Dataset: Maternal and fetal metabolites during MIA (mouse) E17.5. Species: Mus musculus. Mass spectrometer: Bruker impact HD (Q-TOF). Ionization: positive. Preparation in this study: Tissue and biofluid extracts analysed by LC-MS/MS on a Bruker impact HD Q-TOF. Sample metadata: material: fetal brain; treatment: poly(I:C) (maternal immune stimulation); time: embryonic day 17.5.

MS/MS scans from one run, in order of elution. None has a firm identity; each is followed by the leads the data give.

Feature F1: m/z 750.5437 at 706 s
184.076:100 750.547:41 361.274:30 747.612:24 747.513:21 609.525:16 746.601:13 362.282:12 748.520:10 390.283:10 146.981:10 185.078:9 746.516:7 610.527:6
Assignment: Tentative composition C43H77NO7P+. Estimated probability 0.83.
Peaks:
m/z 361.274 C23H37O3+
m/z 750.547 C43H77NO7P+ (precursor)

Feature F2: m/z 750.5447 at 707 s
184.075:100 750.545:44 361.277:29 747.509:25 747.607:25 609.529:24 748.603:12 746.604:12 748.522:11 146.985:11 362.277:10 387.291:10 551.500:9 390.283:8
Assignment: Tentative composition C43H77NO7P+. Likely class: Glycerophospholipids. Estimated probability 0.83.
Peaks:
m/z 146.985 C4H4O4P+
m/z 361.277 C23H37O3+
m/z 387.291 C25H39O3+
m/z 609.529 C41H69O3+
m/z 750.545 C43H77NO7P+ (precursor)

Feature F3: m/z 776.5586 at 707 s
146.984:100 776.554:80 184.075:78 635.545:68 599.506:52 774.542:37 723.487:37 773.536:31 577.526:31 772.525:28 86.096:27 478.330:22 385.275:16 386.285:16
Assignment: Tentative composition C45H79NO7P+. Estimated probability 0.58.
Peaks:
m/z 86.096 C5H12N+
m/z 146.984 C4H4O4P+
m/z 478.330 C24H49NO6P+
m/z 577.526 C37H69O4+
m/z 599.506 C39H67O4+
m/z 635.545 C43H71O3+
m/z 776.554 C45H79NO7P+ (precursor)

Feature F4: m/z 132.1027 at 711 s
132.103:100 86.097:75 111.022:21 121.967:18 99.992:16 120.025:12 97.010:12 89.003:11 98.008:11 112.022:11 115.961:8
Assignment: Composition C6H14NO2+; not identified further. This scan alone may not settle the call.

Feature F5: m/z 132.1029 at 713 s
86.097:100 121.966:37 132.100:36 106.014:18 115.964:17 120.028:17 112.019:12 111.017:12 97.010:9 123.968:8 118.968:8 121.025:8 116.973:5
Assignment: Likely formula C6H13NO2 ([M+H]+, ion C6H14NO2+).

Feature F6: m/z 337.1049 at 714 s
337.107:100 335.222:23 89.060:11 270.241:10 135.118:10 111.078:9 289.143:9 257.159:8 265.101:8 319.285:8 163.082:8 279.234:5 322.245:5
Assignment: By mass alone: 135.118 C10H15+, 89.060 C4H9O2+. No formula scored well. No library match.

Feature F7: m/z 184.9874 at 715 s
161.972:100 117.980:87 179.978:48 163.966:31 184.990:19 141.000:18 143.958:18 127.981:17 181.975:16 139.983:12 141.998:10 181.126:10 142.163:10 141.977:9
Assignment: Likely inorganic or metal-containing ion. Estimated probability 0.80.

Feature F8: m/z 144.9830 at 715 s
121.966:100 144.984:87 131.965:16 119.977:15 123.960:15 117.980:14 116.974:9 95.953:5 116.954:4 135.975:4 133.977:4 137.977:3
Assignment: Likely inorganic or metal-containing ion. Estimated probability 0.80.

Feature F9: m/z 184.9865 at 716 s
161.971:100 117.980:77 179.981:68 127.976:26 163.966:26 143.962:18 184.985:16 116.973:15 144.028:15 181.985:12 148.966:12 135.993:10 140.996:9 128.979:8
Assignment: Likely inorganic or metal-containing ion. Estimated probability 0.80.

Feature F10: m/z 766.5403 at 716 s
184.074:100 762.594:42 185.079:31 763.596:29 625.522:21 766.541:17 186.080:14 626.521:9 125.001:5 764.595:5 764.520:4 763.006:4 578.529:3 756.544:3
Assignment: Tentative composition C43H77NO8P+. Likely class: Glycerophospholipids. Estimated probability 0.82.
Peaks:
m/z 125.001 C2H6O4P+
m/z 625.522 C41H69O4+
m/z 766.541 C43H77NO8P+ (precursor)

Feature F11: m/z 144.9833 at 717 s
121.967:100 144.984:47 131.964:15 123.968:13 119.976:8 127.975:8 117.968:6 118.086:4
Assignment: Tentative composition C2H7ClO3P+. This scan alone may not settle the call. Some main peaks are unassigned, so the spectrum may be mixed.

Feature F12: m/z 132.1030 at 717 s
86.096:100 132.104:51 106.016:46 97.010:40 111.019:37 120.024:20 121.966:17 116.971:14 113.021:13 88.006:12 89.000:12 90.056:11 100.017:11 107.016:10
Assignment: Likely formula C6H13NO2 ([M+H]+, ion C6H14NO2+). Some main peaks are unassigned, so the spectrum may be mixed.

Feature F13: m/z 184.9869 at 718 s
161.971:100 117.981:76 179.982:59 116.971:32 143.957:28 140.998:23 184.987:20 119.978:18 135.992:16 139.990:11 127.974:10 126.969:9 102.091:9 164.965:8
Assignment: Likely inorganic or metal-containing ion. Estimated probability 0.80.

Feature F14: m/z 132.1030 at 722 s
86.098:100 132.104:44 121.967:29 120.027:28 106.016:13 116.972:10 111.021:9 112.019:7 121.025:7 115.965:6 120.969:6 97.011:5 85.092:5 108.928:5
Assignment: [M+H]+ of C6H13NO2; a weak lead is Leucine, CC(C)CC(N)C(=O)O or something close to it. Likely class: Carboxylic acids and derivatives. This scan alone may not settle the call. Estimated probability 0.58.
Peaks:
m/z 86.098 C5H12N+ loss of CH2O2
m/z 132.104 C6H14NO2+ (precursor)
Possible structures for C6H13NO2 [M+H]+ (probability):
58% Leucine, CC(C)CC(N)C(=O)O
8% Isoleucine, CCC(C)C(N)C(=O)O
34% something else

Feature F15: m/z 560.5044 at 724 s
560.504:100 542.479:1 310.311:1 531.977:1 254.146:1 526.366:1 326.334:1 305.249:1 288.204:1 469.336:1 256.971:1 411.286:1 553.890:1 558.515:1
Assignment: Tentative composition C36H66NO3+. This scan alone may not settle the call.

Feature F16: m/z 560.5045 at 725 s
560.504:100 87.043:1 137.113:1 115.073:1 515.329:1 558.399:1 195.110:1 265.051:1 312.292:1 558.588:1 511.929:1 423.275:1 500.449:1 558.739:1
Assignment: Tentative composition C36H66NO3+. This scan alone may not settle the call.

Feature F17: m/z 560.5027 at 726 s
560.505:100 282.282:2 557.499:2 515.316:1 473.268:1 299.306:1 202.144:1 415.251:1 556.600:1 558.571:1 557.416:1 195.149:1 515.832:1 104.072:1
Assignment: Tentative composition C36H66NO3+. This scan alone may not settle the call.

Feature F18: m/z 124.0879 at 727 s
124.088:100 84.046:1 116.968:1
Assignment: Tentative composition C6H10N3+. May be an in-source fragment.

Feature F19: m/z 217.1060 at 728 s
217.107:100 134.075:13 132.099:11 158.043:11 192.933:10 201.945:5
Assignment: Likely inorganic or metal-containing ion. This scan alone may not settle the call. Estimated probability 0.72.

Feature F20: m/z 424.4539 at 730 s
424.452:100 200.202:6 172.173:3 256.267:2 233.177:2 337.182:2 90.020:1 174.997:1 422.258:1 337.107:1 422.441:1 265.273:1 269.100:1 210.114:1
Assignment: Tentative composition C28H58NO+. This scan alone may not settle the call.

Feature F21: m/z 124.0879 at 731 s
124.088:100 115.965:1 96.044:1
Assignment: Composition C6H10N3+; not identified further. This scan alone may not settle the call.

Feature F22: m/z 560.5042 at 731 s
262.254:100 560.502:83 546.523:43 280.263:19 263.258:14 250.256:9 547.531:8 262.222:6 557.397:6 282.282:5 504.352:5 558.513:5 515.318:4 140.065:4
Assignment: Tentatively the lipid Cer 36:4;O2 (C36H65NO3, [M+H]+). Estimated probability 0.58.
Peaks:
m/z 250.256 C17H32N+
m/z 262.254 C18H32N+
m/z 280.263 C18H34NO+
m/z 282.282 C18H36NO+
m/z 560.502 C36H66NO3+ (precursor)

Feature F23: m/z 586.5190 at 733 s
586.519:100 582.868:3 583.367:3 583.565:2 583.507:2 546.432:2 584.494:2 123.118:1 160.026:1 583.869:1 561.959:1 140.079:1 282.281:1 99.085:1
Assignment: Composition C36H69NNaO3+; not identified further. This ion alone may not settle the call.

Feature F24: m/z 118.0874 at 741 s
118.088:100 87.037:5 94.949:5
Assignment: Tentative composition C5H12NO2+. This scan alone may not settle the call.

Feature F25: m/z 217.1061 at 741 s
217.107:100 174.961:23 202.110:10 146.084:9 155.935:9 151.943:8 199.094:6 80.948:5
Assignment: Likely inorganic or metal-containing ion. This scan alone may not settle the call. Estimated probability 0.76.

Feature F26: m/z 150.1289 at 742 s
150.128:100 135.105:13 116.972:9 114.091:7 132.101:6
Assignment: Tentative composition C10H16N+.

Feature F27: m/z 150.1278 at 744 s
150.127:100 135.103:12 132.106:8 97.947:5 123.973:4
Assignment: Tentative composition C10H16N+.

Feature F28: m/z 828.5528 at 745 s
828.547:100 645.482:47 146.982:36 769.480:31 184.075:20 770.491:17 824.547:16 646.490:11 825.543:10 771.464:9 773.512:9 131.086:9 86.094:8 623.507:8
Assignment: Tentative composition C46H80NNaO8P+. Estimated probability 0.58.
Peaks:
m/z 131.086 C10H11+
m/z 146.982 C2H5NaO4P+
m/z 769.480 C43H71NaO8P+ loss of C3H9N
m/z 828.547 C46H80NNaO8P+ (precursor)

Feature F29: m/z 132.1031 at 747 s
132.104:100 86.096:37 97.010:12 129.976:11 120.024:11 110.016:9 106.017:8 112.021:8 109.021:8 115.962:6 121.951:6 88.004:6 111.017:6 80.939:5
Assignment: Likely formula C6H13NO2 ([M+H]+, ion C6H14NO2+).
